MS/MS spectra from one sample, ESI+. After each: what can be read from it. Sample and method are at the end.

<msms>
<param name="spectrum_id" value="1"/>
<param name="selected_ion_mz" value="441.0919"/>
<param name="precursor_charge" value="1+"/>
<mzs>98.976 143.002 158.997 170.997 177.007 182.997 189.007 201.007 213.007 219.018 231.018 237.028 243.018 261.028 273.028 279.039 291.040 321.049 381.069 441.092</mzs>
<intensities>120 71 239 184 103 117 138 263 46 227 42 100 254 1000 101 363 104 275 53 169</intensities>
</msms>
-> Likely metal adduct ion. (p = 0.61). RT 17 s.

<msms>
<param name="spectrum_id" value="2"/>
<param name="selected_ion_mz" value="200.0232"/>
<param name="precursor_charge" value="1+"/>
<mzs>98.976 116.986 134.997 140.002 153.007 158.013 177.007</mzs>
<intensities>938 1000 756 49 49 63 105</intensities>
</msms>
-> Likely inorganic or metal-containing ion. (p = 0.80). RT 18 s.

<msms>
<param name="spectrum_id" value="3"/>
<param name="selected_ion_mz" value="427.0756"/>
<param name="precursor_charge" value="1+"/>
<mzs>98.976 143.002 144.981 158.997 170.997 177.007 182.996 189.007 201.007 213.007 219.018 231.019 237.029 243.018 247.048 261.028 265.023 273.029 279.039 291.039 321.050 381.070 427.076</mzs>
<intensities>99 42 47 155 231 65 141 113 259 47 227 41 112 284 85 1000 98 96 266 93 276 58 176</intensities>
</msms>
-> Likely metal adduct ion. (p = 0.58). RT 18 s.

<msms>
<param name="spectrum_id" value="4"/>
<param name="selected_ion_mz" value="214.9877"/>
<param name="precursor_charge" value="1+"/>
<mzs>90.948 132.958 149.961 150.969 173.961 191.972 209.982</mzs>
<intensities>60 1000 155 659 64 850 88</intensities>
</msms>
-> Likely inorganic or metal-containing ion. (p = 0.80). RT 19 s.

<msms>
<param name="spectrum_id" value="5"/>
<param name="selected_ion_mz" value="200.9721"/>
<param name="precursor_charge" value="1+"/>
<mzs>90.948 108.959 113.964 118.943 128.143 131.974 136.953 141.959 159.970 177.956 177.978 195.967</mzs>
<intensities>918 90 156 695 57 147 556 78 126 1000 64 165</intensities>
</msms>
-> Likely inorganic or metal-containing ion. (p = 0.80). RT 19 s.

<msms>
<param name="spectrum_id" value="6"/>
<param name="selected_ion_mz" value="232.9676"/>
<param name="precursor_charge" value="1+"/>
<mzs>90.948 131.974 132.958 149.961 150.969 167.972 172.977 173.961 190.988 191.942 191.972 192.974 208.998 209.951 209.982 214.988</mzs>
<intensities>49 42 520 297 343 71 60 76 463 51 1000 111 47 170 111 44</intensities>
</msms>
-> Likely inorganic or metal-containing ion. (p = 0.80). RT 20 s.

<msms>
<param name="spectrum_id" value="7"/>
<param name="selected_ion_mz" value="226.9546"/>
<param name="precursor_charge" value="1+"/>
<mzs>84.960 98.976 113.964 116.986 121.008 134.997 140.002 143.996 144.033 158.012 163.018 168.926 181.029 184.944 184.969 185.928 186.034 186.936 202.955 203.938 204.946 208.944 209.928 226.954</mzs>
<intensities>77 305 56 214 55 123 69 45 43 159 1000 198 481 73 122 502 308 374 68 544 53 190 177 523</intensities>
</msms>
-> Likely inorganic or metal-containing ion. (p = 0.80). RT 20 s.

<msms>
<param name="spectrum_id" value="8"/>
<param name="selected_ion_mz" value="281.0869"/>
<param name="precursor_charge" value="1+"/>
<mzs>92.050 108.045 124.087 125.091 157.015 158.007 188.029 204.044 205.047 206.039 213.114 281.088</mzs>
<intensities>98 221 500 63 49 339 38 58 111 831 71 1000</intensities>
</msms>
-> By mass alone: 124.087 C6H10N3+, 108.045 C6H6NO+, 92.050 C6H6N+. Formula: undetermined. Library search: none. RT 174 s.

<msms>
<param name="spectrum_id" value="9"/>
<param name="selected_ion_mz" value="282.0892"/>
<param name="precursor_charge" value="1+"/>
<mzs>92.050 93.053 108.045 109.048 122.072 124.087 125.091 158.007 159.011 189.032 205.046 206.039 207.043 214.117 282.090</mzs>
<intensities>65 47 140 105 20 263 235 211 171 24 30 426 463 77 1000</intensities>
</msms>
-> By mass alone: 124.087 C6H10N3+, 108.045 C6H6NO+, 92.050 C6H6N+. Formula: undetermined. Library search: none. RT 174 s.

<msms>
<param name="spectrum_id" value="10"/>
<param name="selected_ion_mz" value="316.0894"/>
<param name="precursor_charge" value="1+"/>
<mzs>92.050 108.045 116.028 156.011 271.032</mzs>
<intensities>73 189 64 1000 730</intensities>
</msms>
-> Neutral losses: C2H7N to 271.032. By mass alone: 108.045 C6H6NO+, 92.050 C6H6N+. Formula: undetermined. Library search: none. RT 191 s.

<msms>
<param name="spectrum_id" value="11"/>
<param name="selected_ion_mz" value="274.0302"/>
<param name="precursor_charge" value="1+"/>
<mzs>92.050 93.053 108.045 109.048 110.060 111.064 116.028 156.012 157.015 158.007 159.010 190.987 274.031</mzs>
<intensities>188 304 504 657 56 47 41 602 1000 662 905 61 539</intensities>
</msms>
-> By mass alone: 108.045 C6H6NO+, 92.050 C6H6N+. Formula: undetermined. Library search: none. RT 192 s.

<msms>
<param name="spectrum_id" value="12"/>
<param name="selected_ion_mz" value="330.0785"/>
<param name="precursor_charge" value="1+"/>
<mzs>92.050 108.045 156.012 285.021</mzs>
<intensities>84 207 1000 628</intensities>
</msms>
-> Neutral losses: C2H7N to 285.021. By mass alone: 108.045 C6H6NO+, 92.050 C6H6N+. Formula candidates: C9H20N3O6S2+ 0.22. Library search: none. RT 221 s.

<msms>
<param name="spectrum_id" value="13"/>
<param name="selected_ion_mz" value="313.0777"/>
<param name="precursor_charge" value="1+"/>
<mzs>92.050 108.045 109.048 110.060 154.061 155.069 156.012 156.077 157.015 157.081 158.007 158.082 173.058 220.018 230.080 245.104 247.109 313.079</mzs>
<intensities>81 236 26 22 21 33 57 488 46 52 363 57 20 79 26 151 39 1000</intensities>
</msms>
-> Tentatively Sulfadimethoxine, COc1cc(NS(=O)(=O)c2ccc(N)cc2)nc(OC)n1 (C12H14N4O4S, [M+H]+). The selected precursor is its M+2 isotope peak. (p = 0.51). RT 278 s.

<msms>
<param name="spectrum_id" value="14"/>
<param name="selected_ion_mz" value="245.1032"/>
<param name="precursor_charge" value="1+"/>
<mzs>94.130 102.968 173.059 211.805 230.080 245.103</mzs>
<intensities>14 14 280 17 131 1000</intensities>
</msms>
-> Formula candidates: C12H13N4O2+ 0.32. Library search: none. RT 279 s.

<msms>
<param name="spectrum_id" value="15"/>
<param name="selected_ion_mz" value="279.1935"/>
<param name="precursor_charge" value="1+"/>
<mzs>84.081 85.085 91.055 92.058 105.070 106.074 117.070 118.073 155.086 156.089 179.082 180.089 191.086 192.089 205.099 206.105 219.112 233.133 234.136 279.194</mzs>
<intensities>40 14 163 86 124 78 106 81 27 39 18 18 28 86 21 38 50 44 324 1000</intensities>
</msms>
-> Neutral losses: C2H7N to 234.136. By mass alone: 84.081 C5H10N+. Formula: undetermined. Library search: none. RT 285 s.

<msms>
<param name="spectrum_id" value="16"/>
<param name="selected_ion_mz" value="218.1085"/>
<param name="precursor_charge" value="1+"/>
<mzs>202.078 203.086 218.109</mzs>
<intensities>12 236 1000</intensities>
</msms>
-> Likely formula C12H12FN3 ([M+H]+, ion C12H13FN3+). (p = 0.82). RT 288 s.
Peak assignments: 202.078 C11H9FN3+ (loss of CH4); 203.086 C11H10FN3+•; 218.109 C12H13FN3+ precursor

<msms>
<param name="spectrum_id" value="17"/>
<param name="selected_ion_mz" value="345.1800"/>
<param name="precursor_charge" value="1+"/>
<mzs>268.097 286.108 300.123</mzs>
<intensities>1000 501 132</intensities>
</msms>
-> Tentative composition C19H25N2O4+. (p = 0.77). RT 356 s.
Chance of each structure for C19H21NO4 [M+NH4]+: 12% CCCOC(=O)c1cccc(N2C(=O)C3C4CCC(C4)C3C2=O)c1; 8% CC(C)OC(=O)c1cccc(N2C(=O)C3C4CCC(C4)C3C2=O)c1; 4% CC(C)OC(=O)c1cc2cc3c4c(c2oc1=O)CCCN4CCC3; 76% not listed
Peak assignments: 268.097 C16H14NO3+ (loss of C3H11NO); 286.108 C16H16NO4+ (loss of C3H9N); 300.123 C17H18NO4+ (loss of C2H7N)

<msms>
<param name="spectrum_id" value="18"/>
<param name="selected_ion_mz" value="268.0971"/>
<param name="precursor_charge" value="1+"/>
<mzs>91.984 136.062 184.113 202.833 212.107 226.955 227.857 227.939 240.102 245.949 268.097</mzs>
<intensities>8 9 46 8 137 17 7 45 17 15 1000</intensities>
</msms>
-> Tentative composition C16H14NO3+. (p = 0.85). RT 379 s.
Chance of each structure for C16H15NO4 [M+H-H2O]+: 30% Coumarin 343, O=C(O)c1cc2cc3c4c(c2oc1=O)CCCN4CCC3; 70% not listed
Peak assignments: 184.113 C13H14N+ (loss of C3O3); 212.107 C14H14NO+ (loss of C2O2); 240.102 C15H14NO2+ (loss of CO); 268.097 C16H14NO3+ precursor

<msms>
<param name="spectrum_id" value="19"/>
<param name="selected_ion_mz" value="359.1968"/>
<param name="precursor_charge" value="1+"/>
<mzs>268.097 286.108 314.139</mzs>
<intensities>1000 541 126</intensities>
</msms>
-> Tentative composition C20H27N2O4+. Some main peaks are unassigned, so the spectrum may be mixed. RT 381 s.

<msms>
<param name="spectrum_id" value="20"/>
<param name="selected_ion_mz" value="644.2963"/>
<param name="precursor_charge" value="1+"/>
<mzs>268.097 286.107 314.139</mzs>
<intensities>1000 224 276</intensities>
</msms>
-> Tentative composition C36H42N3O8+. Another ion of the same compound would help confirm this. (p = 0.84). RT 382 s.
Peak assignments: 268.097 C16H14NO3+; 286.107 C16H16NO4+; 314.139 C18H20NO4+

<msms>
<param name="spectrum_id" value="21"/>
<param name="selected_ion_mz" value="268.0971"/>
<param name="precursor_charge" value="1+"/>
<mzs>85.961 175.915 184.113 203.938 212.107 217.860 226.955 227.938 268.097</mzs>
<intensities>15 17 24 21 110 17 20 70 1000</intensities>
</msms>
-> Tentative composition C16H14NO3+. RT 415 s.

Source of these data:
Acquired on: Q Exactive
Preparation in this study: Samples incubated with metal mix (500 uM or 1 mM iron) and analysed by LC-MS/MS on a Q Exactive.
Run details: run type: pooled QC
Data set: 10142020 Fe binding compounds
MassIVE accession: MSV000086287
